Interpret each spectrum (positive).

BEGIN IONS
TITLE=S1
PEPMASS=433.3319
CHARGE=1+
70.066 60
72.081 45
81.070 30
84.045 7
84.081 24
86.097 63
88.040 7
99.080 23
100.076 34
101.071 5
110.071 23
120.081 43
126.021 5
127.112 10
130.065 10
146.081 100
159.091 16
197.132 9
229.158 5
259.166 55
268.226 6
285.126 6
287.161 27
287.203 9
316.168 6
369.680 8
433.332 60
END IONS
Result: Fragments with one fitting formula: 146.081 C6H12NO3+, 120.081 C8H10N+, 86.097 C5H12N+, 72.081 C4H10N+, 70.066 C4H8N+. Commonly read as 120.081 (phenylalanine immonium), 86.097 (leucine or isoleucine immonium), 70.066 (proline immonium), though other structures fit. Observed at 3.2 min.

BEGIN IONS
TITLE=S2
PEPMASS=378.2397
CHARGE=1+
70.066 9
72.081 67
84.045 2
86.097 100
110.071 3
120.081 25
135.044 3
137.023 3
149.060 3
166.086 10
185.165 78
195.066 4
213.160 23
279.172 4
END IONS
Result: Fragments: 213.160 C11H21N2O2+, 185.165 C10H21N2O+, 166.086 C9H12NO2+, 120.081 C8H10N+, 86.097 C5H12N+, 72.081 C4H10N+. [M+H]+ of C20H31N3O4; a weak lead is Val-Ile-Phe, CCC(C)C(NC(=O)C(N)C(C)C)C(=O)NC(Cc1ccccc1)C(=O)O or something close to it. Class: Polypeptides. Observed at 3.1 min.
Possible structures for C20H31N3O4 [M+H]+ (probability): Val-Leu-Phe, CC(C)CC(NC(=O)C(N)C(C)C)C(=O)NC(Cc1ccccc1)C(=O)O, p=19% | Val-Ile-Phe, CCC(C)C(NC(=O)C(N)C(C)C)C(=O)NC(Cc1ccccc1)C(=O)O, p=8% | none of these, p=73%

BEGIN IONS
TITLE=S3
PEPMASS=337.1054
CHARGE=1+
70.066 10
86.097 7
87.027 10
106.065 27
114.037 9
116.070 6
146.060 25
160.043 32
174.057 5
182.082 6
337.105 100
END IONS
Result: Fragments with one fitting formula: 116.070 C5H10NO2+, 106.065 C7H8N+, 86.097 C5H12N+, 70.066 C4H8N+. Commonly read as 86.097 (leucine or isoleucine immonium), 70.066 (proline immonium), though other structures fit. Tentative formulas, best first: C12H21N2O7S+ (93% of fragment height). Observed at 3.2 min.

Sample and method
Species: Mus musculus
Acquired on: Q Exactive
Method: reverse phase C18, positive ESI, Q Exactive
Extract: methanol-water (1:1)
Dataset: ABX 3D Mouse Plates 1-16
Tags: 3DMouse
Repository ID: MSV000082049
